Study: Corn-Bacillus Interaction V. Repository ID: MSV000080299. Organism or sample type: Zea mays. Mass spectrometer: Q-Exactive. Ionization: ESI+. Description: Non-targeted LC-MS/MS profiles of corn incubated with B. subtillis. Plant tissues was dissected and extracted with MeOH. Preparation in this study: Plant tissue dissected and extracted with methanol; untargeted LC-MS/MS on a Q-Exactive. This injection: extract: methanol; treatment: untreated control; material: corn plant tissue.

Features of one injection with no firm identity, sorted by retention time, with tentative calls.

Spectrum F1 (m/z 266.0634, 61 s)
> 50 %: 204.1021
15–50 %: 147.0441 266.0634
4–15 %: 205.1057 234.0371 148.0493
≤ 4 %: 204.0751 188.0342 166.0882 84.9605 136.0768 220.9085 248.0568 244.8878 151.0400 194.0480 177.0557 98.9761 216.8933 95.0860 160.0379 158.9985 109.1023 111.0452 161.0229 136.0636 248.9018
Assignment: Best ion formula, uncertain: C10H13NNaO6+. Another ion of the same compound would help confirm this. Much of the strong signal is not assigned to this ion.

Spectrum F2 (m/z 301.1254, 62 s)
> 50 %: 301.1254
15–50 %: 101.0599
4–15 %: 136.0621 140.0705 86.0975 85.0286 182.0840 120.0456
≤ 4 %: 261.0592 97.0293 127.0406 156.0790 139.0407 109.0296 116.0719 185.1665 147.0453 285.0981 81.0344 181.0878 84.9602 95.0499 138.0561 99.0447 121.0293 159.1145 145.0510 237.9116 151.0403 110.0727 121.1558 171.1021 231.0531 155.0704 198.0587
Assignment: Fragments with one fitting formula: 145.0510 C7H5N4+, 101.0599 C5H9O2+, 99.0447 C5H7O2+, 95.0499 C6H7O+, 85.0286 C4H5O2+.

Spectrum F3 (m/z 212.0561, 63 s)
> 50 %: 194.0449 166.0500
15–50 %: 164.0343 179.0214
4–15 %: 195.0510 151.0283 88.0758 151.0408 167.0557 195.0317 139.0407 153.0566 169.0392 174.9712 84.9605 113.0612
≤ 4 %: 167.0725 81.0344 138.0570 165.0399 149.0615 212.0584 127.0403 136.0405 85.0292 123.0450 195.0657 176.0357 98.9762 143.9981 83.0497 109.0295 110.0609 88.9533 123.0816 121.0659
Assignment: C9H10NO5+; most likely C9H9NO5 as [M+H]+. No structure assigned. A better scan would help confirm this.
Peak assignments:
- 164.0343 C8H6NO3+ loss of CH4O2
- 166.0500 C8H8NO3+ loss of CH2O2
- 179.0214 C8H5NO4+•
- 194.0449 C9H8NO4+ loss of H2O
Structure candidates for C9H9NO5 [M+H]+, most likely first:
- DIMBOA, COc1ccc2c(c1)OC(O)C(=O)N2O (28%)
- other (72%)

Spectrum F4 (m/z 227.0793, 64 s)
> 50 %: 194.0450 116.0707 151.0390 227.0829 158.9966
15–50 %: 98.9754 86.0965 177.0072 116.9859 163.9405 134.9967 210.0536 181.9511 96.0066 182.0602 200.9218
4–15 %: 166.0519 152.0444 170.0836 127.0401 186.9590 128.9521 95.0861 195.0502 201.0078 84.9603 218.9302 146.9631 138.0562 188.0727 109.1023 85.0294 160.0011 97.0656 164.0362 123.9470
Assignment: Tentative formulas, best first: C6H16N2O5P+, score 0.15. Precursor loses NH3 to 210.0536. Fragments with one fitting formula: 116.0707 C5H10NO2+, 95.0861 C7H11+, 86.0965 C5H12N+. Possible markers: 86.0965 (leucine or isoleucine immonium).

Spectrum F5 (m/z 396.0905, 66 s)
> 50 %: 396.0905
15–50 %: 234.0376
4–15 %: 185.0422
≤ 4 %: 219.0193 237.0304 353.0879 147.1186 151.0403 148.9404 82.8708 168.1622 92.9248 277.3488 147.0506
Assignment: C15H19NNaO10+; most likely C15H19NO10 as [M+Na]+. No structure assigned. A better scan would help confirm this.
Peak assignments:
- 185.0422 C6H10NaO5+
- 234.0376 C9H9NNaO5+
- 396.0905 precursor
Structure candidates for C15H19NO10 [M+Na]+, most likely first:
- DIMBOA + O-Hex, COc1ccc2c(c1)OC(OC1OC(CO)C(O)C(O)C1O)C(=O)N2O (18%)
- COC(=O)CC(C=CC(=O)O)=C(C#N)OC1OC(CO)C(O)C(O)C1O (7%)
- other (75%)

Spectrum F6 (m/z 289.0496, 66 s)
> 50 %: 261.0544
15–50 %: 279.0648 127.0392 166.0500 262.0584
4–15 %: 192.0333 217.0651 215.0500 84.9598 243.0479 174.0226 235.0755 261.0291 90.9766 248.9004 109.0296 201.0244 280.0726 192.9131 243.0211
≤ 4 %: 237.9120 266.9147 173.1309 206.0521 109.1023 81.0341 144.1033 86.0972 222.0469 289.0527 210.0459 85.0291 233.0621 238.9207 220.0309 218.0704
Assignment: Probably not a sample metabolite as such: iron adduct ion, FeC12H18O3Na+. A better scan would help confirm this.

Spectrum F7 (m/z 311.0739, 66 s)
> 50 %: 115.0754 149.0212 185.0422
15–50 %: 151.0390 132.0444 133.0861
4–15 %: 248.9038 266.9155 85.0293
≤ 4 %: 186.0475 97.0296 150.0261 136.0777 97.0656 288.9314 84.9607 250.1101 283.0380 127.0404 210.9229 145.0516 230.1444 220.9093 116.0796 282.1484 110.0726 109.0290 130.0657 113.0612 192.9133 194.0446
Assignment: C12H16NaO8+; most likely C12H16O8 as [M+Na]+. No structure assigned.
Peak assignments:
- 85.0293 C4H5O2+
- 115.0754 C6H11O2+
- 133.0861 C6H13O3+
- 149.0212 C6H6NaO3+
- 151.0390 C8H7O3+
- 185.0422 C6H10NaO5+

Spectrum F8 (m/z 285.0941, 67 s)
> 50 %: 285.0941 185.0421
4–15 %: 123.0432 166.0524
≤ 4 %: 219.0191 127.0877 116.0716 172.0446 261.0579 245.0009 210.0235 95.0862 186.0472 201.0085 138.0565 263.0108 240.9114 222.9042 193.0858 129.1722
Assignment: Best ion formula, uncertain: C11H18NaO7+. A better scan would help confirm this.
Peak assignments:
- 123.0432 C7H7O2+
- 185.0421 C6H10NaO5+
- 285.0941 precursor

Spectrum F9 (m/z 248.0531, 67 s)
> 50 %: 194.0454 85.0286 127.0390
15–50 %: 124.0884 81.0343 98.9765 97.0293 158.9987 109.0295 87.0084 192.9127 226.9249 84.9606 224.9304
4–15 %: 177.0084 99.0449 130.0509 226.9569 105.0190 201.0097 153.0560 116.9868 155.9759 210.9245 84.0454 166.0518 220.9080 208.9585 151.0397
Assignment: C10H11NNaO5+; most likely C10H11NO5 as [M+Na]+. No structure assigned. Another ion of the same compound would help confirm this.
Peak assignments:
- 81.0343 C5H5O+
- 84.0454 C4H6NO+
- 85.0286 C4H5O2+
- 87.0084 C3H3O3+
- 97.0293 C5H5O2+
- 99.0449 C5H7O2+
- 105.0190 C3H5O4+
- 127.0390 C6H7O3+
- 130.0509 C5H8NO3+
- 151.0397 C8H7O3+ loss of C2H4NNaO2
- 194.0454 C9H8NO4+ loss of CH3NaO

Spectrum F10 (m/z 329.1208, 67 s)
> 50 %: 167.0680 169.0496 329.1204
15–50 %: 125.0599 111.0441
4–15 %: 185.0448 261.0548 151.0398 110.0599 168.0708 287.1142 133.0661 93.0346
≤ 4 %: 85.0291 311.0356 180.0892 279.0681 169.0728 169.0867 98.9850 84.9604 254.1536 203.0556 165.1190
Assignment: C13H22NaO8+; most likely C13H22O8 as [M+Na]+. No structure assigned.
Peak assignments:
- 111.0441 C6H7O2+
- 125.0599 C7H9O2+
- 151.0398 C8H7O3+
- 167.0680 C7H12NaO3+
- 169.0496 C8H9O4+
- 185.0448 C8H9O5+
- 287.1142 C13H19O7+ loss of H3NaO
- 329.1204 precursor

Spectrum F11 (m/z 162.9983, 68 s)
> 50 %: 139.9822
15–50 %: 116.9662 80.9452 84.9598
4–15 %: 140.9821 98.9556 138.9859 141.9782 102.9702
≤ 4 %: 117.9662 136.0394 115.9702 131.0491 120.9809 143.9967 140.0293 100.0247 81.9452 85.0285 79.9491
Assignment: Likely inorganic or metal-containing ion.

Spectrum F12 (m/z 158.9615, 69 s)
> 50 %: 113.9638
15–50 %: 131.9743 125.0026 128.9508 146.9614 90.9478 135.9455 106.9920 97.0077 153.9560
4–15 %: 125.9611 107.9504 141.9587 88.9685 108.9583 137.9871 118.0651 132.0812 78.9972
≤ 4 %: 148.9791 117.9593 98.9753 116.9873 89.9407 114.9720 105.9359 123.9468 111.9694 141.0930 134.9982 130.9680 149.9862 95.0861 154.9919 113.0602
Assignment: Likely inorganic or metal-containing ion.

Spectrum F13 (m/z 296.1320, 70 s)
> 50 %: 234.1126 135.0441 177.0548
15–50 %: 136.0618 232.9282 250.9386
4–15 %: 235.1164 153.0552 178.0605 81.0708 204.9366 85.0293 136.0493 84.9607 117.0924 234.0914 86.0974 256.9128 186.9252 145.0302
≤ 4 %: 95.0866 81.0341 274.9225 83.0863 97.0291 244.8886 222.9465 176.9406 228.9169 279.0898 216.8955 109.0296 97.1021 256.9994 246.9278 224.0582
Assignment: Tentative formulas, best first: C15H22NO3S+, score 0.55. If right, neutral C15H21NO3S, [M+H]+. If C15H22NO3S+: main product ions: 234.1126 C13H16NO3+, 177.0548 C10H9O3+, 153.0552 C8H9O3+, 135.0441 C8H7O2+, 86.0974 C5H12N+, 85.0293 C4H5O2+, 81.0708 C6H9+.

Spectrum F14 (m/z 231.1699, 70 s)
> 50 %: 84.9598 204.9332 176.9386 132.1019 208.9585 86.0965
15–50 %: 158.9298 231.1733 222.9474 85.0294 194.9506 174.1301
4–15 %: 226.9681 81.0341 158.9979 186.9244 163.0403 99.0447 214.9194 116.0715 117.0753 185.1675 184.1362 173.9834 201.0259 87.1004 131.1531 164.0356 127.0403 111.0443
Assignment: C11H23N2O3+; most likely C11H22N2O3 as [M+H]+. No structure assigned. Much of the strong signal is not assigned to this ion.

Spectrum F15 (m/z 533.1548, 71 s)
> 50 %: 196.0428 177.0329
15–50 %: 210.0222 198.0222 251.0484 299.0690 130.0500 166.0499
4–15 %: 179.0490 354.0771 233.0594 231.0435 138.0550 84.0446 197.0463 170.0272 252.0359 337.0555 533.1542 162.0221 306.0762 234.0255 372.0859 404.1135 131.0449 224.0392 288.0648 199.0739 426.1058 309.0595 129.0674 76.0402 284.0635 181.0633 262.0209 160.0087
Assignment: C20H29N4O11S+; most likely C20H28N4O11S as [M+H]+. No structure assigned. Likely class: Carboxylic acids and derivatives.
Peak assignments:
- 76.0402 C2H6NO2+
- 84.0446 C4H6NO+
- 130.0500 C5H8NO3+
- 131.0449 C4H7N2O3+
- 138.0550 C7H8NO2+
- 160.0087 CH6NO8+
- 162.0221 C5H8NO3S+
- 166.0499 C8H8NO3+
- 170.0272 C7H8NO2S+
- 196.0428 C9H10NO2S+
- 198.0222 C8H8NO3S+
- 210.0222 C9H8NO3S+
- 234.0255 C7H8NO8+
- 252.0359 C7H10NO9+
- 262.0209 C8H8NO9+
- 299.0690 C12H15N2O5S+
- 372.0859 C14H18N3O7S+
- 404.1135 C15H22N3O8S+
- 426.1058 C15H24NO11S+
- 533.1542 precursor

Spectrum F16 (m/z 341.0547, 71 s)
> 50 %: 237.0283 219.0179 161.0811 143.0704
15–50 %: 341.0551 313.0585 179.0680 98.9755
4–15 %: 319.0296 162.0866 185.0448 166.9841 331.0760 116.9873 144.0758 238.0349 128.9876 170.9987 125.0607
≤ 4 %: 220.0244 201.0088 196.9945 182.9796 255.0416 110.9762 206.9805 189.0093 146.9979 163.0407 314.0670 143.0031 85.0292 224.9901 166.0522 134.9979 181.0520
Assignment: Precursor loses CO to 313.0585. Fragments with one fitting formula: 143.0704 C7H11O3+.
